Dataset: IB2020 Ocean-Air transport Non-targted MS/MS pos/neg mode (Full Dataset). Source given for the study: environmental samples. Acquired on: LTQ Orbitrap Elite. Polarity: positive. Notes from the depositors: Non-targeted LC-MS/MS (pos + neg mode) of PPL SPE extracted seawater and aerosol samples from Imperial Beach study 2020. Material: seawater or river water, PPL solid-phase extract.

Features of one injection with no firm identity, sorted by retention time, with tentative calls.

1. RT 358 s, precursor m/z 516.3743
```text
73.064 15% C4H9O+
89.059 6% C4H9O2+
117.054 100% C5H9O3+
131.070 43% C6H11O3+
133.086 5%
145.085 15% C7H13O3+
161.081 9%
484.178 5%
498.309 6%
```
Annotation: C24H54NO10+; most likely C24H50O10 as [M+NH4]+. No structure assigned. Likely class: Organooxygen compounds. Confidence 0.86.

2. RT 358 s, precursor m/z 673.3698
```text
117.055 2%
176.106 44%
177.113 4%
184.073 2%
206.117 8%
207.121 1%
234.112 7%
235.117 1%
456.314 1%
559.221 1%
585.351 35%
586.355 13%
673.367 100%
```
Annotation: Tentative formulas, best first: C36H53N2O10+ (76% of fragment height).

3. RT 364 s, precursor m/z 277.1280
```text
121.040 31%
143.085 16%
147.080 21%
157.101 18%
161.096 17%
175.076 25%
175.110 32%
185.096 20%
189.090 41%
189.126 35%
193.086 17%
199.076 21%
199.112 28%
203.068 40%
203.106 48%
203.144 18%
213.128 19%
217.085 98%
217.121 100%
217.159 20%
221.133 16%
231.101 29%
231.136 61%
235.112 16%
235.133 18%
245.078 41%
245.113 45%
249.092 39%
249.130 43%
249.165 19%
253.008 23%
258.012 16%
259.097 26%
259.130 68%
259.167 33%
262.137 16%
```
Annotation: Tentative composition C12H21O7+. This scan alone may not settle the call.

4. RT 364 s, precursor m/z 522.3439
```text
110.096 12% C7H12N+
111.099 1%
123.080 1%
342.241 1%
359.268 1%
416.315 3% C26H42NO3+
417.316 1%
434.325 17% C26H44NO4+ loss of C3H4O3
435.329 4%
486.319 3% C29H44NO5+ loss of 2 H2O
504.331 18% C29H46NO6+ loss of H2O
505.334 5%
522.338 100% C29H48NO7+ precursor
```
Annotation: Tentative composition C29H48NO7+. Confidence 0.70.

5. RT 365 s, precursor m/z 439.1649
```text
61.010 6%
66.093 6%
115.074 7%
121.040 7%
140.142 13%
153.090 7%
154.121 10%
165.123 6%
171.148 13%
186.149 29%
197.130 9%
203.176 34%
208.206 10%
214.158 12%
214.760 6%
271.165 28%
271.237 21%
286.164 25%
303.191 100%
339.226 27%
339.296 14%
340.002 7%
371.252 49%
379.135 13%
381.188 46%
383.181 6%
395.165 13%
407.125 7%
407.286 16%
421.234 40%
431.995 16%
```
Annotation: Tentative composition C22H24ClN6O2+. This scan alone may not settle the call.

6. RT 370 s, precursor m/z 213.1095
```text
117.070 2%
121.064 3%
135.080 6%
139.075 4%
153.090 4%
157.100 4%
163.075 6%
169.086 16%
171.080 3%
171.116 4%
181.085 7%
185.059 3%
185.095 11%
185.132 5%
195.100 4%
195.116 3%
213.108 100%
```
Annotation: The ion is C9H18NaO4+. Another ion of the same compound would help confirm this.

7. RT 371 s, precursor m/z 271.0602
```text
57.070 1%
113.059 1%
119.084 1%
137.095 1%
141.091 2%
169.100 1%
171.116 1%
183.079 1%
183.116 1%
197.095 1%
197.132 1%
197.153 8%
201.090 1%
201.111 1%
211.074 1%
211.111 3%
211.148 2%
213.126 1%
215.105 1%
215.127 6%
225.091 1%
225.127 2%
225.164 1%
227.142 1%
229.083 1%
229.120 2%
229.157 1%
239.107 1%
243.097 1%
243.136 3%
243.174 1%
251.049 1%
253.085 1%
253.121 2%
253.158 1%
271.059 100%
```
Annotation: Tentative composition C15H11O5+. The call may need more than this one scan.

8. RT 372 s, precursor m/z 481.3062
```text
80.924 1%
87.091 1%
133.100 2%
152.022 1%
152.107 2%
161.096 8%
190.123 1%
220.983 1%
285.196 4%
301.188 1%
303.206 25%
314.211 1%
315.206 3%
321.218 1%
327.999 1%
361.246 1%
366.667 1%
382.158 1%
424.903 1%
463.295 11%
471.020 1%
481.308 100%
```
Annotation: Neutral losses: H2O to 463.295. By mass alone: 133.100 C10H13+.

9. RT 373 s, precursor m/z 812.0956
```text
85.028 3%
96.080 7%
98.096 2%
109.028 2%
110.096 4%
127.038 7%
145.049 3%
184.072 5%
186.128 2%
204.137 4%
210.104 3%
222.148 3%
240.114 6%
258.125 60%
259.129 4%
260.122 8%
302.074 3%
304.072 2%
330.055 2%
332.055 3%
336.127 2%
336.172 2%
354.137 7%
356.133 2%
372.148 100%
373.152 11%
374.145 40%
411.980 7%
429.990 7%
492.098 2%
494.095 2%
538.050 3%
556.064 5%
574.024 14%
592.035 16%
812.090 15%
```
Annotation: By mass alone: 127.038 C6H7O3+, 96.080 C6H10N+.

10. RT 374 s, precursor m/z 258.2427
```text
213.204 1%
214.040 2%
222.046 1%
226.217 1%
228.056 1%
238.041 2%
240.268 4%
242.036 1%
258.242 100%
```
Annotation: Tentative composition C15H32NO2+. This scan alone may not settle the call.

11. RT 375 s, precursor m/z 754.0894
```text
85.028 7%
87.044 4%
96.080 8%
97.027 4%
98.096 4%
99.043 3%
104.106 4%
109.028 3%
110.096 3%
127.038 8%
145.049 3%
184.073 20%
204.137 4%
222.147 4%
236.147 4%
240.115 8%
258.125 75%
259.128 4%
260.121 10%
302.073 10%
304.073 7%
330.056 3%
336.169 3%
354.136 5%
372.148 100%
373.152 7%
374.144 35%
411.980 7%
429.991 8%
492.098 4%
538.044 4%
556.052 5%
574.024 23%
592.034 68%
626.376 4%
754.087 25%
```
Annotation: Neutral losses: C6H10O5 to 592.034, C6H12O6 to 574.024. By mass alone: 127.038 C6H7O3+, 96.080 C6H10N+, 85.028 C4H5O2+.

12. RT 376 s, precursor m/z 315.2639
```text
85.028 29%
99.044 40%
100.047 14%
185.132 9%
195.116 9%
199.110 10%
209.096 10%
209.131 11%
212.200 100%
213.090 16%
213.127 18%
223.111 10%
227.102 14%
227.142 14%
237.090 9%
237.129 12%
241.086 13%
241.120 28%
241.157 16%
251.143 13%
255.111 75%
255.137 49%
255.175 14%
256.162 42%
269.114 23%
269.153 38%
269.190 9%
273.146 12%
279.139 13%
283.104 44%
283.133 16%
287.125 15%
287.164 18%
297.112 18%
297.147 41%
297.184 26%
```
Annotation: Tentative composition C17H35N2O3+. This scan alone may not settle the call.

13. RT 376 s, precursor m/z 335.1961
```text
108.080 9% C7H10N+
126.091 12% C7H12NO+
150.091 22% C9H12NO+
178.086 31% C10H12NO2+
182.117 100% C10H16NO2+
183.120 5%
210.112 13% C11H16NO3+
233.165 2%
261.160 4%
275.175 22% C16H23N2O2+ loss of C2H4O2
293.185 2%
303.170 13% C17H23N2O3+ loss of CH4O
307.201 4% C17H27N2O3+ loss of CO
```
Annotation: C18H27N2O4+; most likely C18H26N2O4 as [M+H]+. No structure assigned. Confidence 0.85.

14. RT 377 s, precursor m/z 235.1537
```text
59.049 6% C3H7O+
87.044 3%
89.059 3%
103.038 2%
103.075 6% C5H11O2+
107.070 5% C4H11O3+
117.054 100% C5H9O3+
119.085 2%
133.064 2%
133.101 3%
147.080 4%
147.116 3%
151.038 3%
151.075 10% C9H11O2+ loss of C2H12O3
161.059 2%
161.095 5%
161.132 3%
175.075 8%
175.111 9%
175.148 3%
179.070 3%
189.090 2%
189.127 5%
192.057 3%
193.087 2%
193.122 3%
203.070 4%
203.106 5%
207.101 3%
207.117 4%
207.138 2%
216.056 2%
217.085 4%
217.121 6%
217.158 5%
224.062 3%
```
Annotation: C11H23O5+; most likely C11H22O5 as [M+H]+. No structure assigned. Confidence 0.77.

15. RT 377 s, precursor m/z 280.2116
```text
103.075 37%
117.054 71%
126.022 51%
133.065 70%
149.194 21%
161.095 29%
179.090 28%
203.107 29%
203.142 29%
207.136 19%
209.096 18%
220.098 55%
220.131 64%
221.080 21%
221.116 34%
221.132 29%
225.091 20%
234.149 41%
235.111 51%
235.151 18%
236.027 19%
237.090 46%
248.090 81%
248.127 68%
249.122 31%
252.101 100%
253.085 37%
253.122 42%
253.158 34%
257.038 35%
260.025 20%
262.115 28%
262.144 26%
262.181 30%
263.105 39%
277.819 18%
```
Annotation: By mass alone: 103.075 C5H11O2+.
